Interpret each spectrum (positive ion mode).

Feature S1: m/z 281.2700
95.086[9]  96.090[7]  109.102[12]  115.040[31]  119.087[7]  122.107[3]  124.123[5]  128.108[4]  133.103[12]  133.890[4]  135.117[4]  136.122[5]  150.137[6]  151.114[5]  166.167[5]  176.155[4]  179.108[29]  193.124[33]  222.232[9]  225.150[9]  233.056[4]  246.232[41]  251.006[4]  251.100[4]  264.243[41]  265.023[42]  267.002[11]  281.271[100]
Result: Tentative composition C18H34NO+. The selected precursor is its M+1 isotope peak. Observed at 11.1 min.

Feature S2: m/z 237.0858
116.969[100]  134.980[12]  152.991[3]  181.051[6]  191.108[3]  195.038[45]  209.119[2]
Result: Reads as calcium adduct ion (CaC8H21O3S+). Observed at 11.2 min.

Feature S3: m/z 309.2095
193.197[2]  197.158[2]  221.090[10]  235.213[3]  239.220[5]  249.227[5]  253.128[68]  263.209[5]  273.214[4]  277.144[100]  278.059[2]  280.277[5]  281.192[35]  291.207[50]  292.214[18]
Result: Composition C18H29O4+; not identified further. This scan alone may not settle the call. Some main peaks are unassigned, so the spectrum may be mixed. Observed at 11.2 min.

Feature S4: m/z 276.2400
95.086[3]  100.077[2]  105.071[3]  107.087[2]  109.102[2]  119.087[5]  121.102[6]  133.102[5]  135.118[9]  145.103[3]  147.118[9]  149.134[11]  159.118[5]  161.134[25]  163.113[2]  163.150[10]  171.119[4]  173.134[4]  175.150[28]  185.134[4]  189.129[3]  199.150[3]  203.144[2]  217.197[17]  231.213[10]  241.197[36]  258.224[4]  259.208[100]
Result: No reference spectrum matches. No formula scored well. Observed at 11.2 min.

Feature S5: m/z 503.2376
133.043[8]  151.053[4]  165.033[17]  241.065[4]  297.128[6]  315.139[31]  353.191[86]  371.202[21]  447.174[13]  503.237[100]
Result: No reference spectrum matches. Candidate ion formulas, none certain: C24H41O7P2+ 0.12. Losses from the precursor: C4H8 to 447.174. Observed at 11.3 min.

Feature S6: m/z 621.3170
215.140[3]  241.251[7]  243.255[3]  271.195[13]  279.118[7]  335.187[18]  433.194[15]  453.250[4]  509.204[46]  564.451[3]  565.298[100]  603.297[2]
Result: Composition C33H51O7P2+; not identified further. This scan alone may not settle the call. Some main peaks are unassigned, so the spectrum may be mixed. Observed at 11.3 min.

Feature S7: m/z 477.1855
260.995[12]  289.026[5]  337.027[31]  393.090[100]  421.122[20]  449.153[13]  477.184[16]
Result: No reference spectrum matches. Candidate ion formulas, none certain: C21H33O10S+ 0.08. Losses from the precursor: C2H4 to 449.153, C4H8 to 421.122. Observed at 11.4 min.

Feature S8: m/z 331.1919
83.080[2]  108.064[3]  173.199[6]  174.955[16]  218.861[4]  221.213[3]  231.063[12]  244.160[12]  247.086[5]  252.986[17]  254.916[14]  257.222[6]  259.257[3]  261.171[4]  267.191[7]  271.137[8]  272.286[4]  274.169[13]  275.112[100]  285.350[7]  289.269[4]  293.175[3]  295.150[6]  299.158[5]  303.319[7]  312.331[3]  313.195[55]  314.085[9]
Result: Tentative composition C18H28NaO4+. Another ion of the same compound would help confirm this. Some main peaks are unassigned, so the spectrum may be mixed. Observed at 11.6 min.

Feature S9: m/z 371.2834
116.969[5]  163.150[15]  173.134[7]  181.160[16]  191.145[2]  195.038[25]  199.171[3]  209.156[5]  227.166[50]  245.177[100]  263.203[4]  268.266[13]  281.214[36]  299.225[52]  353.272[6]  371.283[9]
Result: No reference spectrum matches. Candidate ion formulas, none certain: C21H39O5+ 0.73. The first would be C21H38O5 as [M+H]+. If C21H39O5+: fragment formulas: 353.272 C21H37O4+, 299.225 C17H31O4+, 281.214 C17H29O3+, 245.177 C13H25O4+, 227.166 C13H23O3+, 209.156 C13H21O2+, 181.160 C12H21O+, 173.134 C13H17+, 163.150 C12H19+. Observed at 11.7 min.

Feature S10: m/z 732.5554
99.081[4](C6H11O+)  115.076[13](C6H11O2+)  117.092[100](C6H13O2+)  157.123[3]  175.135[31](C9H19O3+)  184.075[12]  233.176[7](C12H25O4+)  286.278[3]
Result: [M+NH4]+ of C36H74O13, probably PPG (12), CC(O)COC(C)COC(C)COC(C)COC(C)COC(C)COC(C)COC(C)COC(C)COC(C)COC(C)COC(C)CO. Observed at 11.7 min.
Chance of each structure for C36H74O13 [M+NH4]+: PPG (12), CC(O)COC(C)COC(C)COC(C)COC(C)COC(C)COC(C)COC(C)COC(C)COC(C)COC(C)COC(C)CO 88%; not listed 12%

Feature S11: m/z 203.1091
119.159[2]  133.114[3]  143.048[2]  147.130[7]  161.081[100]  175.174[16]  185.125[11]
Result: Composition C13H15O2+; not identified further. This scan alone may not settle the call. Some main peaks are unassigned, so the spectrum may be mixed. Observed at 11.7 min.

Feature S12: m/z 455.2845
95.087[3](C7H11+)  111.082[14](C7H11O+)  139.077[25](C8H11O2+)  147.082[11](C10H11O+)  147.118[5](C11H15+)  175.149[5](C13H19+)  187.150[8](C14H19+)  189.129[5](C13H17O+)  193.124[19](C12H17O2+)  201.129[9](C14H17O+)  207.140[9](C13H19O2+)  235.136[12](C14H19O3+)  295.245[8](C22H31+)  301.182[6](C19H25O3+)  303.213[4](C23H27+)  321.225[4](C23H29O+)  324.249[5]  340.244[9]  363.272[5](C26H35O+ loss of C2H4O4)  367.234[6](C24H31O3+ loss of C4H8O2)  368.238[27]  381.283[7](C26H37O2+ loss of C2H2O3)  385.277[4](C25H37O3+ loss of C3H2O2)  391.266[15](C27H35O2+ loss of CH2O2 + H2O)  409.278[81](C27H37O3+ loss of CH2O2)  427.289[4](C27H39O4+ loss of CO)  437.272[9](C28H37O4+ loss of H2O)  455.283[100](C28H39O5+ (precursor))
Result: Tentative composition C28H39O5+. Observed at 11.9 min.

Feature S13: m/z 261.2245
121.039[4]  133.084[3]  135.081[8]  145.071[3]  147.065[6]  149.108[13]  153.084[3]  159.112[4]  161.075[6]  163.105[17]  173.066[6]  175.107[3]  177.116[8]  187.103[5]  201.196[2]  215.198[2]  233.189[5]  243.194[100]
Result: Tentative composition C18H29O+. This scan alone may not settle the call. Some main peaks are unassigned, so the spectrum may be mixed. Observed at 11.9 min.

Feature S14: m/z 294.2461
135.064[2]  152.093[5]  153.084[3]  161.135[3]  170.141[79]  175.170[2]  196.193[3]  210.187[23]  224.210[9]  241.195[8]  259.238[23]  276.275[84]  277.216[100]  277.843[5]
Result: Tentative composition C18H32NO2+. Some main peaks are unassigned, so the spectrum may be mixed. Observed at 11.9 min.

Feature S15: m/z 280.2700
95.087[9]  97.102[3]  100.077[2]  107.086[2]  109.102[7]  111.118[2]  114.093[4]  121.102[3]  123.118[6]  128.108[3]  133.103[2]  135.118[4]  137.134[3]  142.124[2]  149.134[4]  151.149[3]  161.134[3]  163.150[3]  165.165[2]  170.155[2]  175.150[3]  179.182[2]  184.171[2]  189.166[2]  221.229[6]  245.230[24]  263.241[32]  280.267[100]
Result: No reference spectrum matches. No formula scored well. Observed at 12.0 min.

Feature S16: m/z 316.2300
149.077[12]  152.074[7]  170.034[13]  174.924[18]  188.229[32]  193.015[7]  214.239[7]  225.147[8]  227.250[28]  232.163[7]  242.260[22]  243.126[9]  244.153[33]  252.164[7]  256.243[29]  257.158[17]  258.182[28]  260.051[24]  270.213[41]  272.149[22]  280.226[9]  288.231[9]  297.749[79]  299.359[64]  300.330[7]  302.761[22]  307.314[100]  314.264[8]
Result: Tentative composition C20H30NO2+. Observed at 12.0 min.

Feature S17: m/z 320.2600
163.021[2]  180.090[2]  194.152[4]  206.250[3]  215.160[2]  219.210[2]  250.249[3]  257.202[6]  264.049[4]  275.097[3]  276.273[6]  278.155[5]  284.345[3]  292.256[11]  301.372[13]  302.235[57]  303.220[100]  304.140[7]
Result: Tentative composition C20H34NO2+. This scan alone may not settle the call. Observed at 12.1 min.

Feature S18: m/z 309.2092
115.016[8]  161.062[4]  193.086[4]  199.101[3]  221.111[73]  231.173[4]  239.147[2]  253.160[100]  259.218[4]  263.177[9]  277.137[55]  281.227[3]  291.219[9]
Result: Composition C18H29O4+; not identified further. This scan alone may not settle the call. Some main peaks are unassigned, so the spectrum may be mixed. Observed at 12.1 min.

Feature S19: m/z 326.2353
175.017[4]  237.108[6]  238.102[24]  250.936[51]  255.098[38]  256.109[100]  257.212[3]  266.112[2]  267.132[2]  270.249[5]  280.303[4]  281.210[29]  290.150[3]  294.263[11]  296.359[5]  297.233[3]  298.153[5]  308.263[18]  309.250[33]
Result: Tentative composition C18H32NO4+. This scan alone may not settle the call. Some main peaks are unassigned, so the spectrum may be mixed. Observed at 12.3 min.

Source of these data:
Sample origin: Mus musculus
Instrument: LTQ Orbitrap Velos
Preparation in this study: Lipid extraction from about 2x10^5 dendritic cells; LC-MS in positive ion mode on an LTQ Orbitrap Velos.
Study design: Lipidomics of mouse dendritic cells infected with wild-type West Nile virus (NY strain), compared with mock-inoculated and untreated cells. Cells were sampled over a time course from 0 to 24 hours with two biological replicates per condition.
Time: 0 h
Material: dendritic cells
Treatment: untreated
Method: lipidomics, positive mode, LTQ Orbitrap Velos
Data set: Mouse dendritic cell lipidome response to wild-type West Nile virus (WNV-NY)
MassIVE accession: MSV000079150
